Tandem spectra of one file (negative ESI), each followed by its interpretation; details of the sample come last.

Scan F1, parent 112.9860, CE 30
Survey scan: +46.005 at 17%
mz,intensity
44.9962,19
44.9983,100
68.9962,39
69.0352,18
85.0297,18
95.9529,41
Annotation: Ion formula C2F3O2-; adduct and structure open. A better scan would help confirm this. Some main peaks are unassigned, so the spectrum may be mixed. Observed at 0.3 min.

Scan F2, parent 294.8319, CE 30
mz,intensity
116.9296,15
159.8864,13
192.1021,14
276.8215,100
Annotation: Likely inorganic or metal-containing ion. A better scan would help confirm this. Observed at 0.2 min.

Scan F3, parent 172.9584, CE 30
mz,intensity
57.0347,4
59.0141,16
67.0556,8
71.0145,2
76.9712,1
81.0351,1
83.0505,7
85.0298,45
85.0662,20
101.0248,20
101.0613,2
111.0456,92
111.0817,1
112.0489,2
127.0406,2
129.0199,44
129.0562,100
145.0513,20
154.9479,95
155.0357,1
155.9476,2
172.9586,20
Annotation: Precursor loses H2O to 154.9479. The spectrum may be mixed. Observed at 0.2 min.

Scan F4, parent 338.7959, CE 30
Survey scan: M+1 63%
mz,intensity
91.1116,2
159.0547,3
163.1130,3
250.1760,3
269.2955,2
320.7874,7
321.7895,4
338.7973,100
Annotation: Likely inorganic or metal-containing ion. A better scan would help confirm this. Observed at 0.2 min.

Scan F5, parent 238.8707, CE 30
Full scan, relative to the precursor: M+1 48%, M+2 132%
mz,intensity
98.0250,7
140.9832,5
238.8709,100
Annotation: Likely inorganic or metal-containing ion. A better scan would help confirm this. Observed at 0.2 min.

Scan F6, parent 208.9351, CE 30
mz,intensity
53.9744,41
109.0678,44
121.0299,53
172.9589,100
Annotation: Ion formula probably C5H3Cl2N2OS-. Some main peaks are unassigned, so the spectrum may be mixed. Observed at 0.3 min.

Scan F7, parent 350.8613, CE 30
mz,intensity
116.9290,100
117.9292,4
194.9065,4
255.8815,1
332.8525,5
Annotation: Likely inorganic or metal-containing ion. Observed at 0.2 min.

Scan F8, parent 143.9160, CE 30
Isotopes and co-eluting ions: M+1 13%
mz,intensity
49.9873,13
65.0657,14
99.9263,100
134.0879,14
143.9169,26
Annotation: Likely inorganic or metal-containing ion. Observed at 0.2 min.

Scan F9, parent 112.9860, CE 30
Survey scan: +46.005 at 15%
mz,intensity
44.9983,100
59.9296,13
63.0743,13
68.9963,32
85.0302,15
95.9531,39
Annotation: Ion formula C2F3O2-; adduct and structure open. Some main peaks are unassigned, so the spectrum may be mixed. Observed at 0.2 min.

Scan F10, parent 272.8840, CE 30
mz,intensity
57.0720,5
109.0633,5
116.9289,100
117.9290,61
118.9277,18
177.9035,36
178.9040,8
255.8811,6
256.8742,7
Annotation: Likely inorganic or metal-containing ion. Observed at 0.2 min.

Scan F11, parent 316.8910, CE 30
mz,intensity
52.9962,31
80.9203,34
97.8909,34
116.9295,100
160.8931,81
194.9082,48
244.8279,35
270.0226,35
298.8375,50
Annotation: Likely inorganic or metal-containing ion. Observed at 0.2 min.

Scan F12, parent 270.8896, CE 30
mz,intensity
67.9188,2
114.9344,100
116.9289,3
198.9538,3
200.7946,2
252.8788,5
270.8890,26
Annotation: Likely inorganic or metal-containing ion. A better scan would help confirm this. Observed at 0.2 min.

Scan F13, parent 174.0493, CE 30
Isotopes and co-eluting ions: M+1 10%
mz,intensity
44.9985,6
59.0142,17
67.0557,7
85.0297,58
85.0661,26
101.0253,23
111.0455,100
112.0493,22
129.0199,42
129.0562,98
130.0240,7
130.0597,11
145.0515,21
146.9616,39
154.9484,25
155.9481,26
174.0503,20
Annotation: C7H9O5-; most likely C7H10O5 as [M-H]-. No structure assigned. The selected precursor is its M+1 isotope peak. Observed at 0.3 min.

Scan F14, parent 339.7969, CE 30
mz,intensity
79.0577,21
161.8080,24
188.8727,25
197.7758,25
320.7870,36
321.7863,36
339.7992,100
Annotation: Likely inorganic or metal-containing ion. Observed at 0.2 min.

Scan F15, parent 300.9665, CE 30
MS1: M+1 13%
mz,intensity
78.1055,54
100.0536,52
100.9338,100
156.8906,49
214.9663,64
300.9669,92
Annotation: Likely inorganic or metal-containing ion. Observed at 0.3 min.

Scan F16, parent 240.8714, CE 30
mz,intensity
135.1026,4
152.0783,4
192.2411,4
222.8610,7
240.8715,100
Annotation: Likely inorganic or metal-containing ion. A better scan would help confirm this. Observed at 0.2 min.

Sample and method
Organism: Acinetobacter johnsonii
MS platform: Thermo Orbitrap Exploris 120
Run details: treatment: psychrophilic isolate inoculated, 6.5 C for 10 days; group: psychrophile; strain: isolate F22; method: negative ion mode; material: sterilized milk culture; chromatography: Reversed phase; ACQUITY UPLC HSS T3 (150 x 2.1mm,1.8um)
Data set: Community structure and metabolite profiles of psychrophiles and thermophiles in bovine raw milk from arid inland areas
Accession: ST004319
